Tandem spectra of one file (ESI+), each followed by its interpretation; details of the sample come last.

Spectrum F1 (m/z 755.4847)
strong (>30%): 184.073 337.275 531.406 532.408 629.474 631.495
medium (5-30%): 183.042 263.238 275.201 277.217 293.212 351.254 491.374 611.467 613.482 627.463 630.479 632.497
Tentative formulas, best first: C41H72O10P+, score 0.23. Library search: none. Retention 9.7 min.

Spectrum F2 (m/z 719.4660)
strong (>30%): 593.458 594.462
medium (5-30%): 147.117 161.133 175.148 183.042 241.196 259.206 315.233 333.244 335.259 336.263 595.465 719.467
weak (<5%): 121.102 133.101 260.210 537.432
C41H68O8P+; most likely C41H67O8P as [M+H]+. No structure assigned. Retention 9.8 min.
Fragment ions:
  121.102 = C9H13+
  133.101 = C10H13+
  147.117 = C11H15+
  161.133 = C12H17+
  175.148 = C13H19+
  183.042 = C5H12O5P+
  241.196 = C18H25+
  259.206 = C18H27O+
  315.233 = C21H31O2+
  333.244 = C21H33O3+
  335.259 = C21H35O3+
  719.467 = precursor
Ranked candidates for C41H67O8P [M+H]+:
  0.50 CCC=CCC=CCC=CCC=CCCCCC(=O)OC(COC(=O)CCCCCCCC=CCC=CCC=CCC)COP(=O)(O)OCC
  0.05 CCC=CCC=CCC=CCC=CCCCCCCC(=O)OC(COC(=O)CCCCCC=CCC=CCC=CCC)COP(=O)(O)OCC
  0.45 something else

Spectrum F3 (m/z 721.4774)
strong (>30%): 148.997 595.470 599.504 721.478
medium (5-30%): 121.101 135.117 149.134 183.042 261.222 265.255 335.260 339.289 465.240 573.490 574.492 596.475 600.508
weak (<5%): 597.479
C39H71NaO8P+; most likely C39H71O8P as [M+Na]+. No structure assigned. Likely class: Glycerophospholipids. Retention 12.7 min.
Fragment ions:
  121.101 = C9H13+
  135.117 = C10H15+
  148.997 = C2H7NaO4P+
  261.222 = C18H29O+
  335.260 = C21H35O3+
  465.240 = C23H39NaO6P+
  573.490 = C37H65O4+ (C2H6NaO4P lost)
  599.504 = C37H68NaO4+ (C2H3O4P lost)
  721.478 = precursor
Ranked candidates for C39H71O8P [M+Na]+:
  0.30 CCC=CCC=CCC=CCCCCCCCC(=O)OC(COC(=O)CCCCCCCCCCCCCCC)COP(=O)(O)OCC
  0.05 CCCCCC=CCCCCCCCC(=O)OCC(COP(=O)(O)OCC)OC(=O)CCCCCCCC=CCC=CCCCCCC
  0.04 CCC=CCC=CCC=CCCCCCCCCCC(=O)OC(COC(=O)CCCCCCCCCCCCC)COP(=O)(O)OCC
  0.61 something else

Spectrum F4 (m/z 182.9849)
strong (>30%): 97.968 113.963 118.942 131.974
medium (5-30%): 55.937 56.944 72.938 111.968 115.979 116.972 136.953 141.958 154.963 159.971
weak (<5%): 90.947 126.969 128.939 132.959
Likely inorganic or metal-containing ion. Retention 13.4 min.

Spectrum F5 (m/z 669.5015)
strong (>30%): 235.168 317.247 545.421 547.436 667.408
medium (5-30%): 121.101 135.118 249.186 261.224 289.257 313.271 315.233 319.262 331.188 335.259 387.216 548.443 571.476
Low-mass fragments fit 135.118 C10H15+, 121.101 C9H13+. No formula scored well. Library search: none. Retention 10.5 min.

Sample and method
Source given for the study: food metagenome
Instrument: maXis
Sample metadata: method: C18 RP-UHPLC, maXis Impact QTOF, positive mode; treatment: raw; extract: ethanol; material: brussel sprout
Study: Qiime2 Metabolomics Plugin - Tutorial - Categorical Data
Tags: categorical data, food
Repository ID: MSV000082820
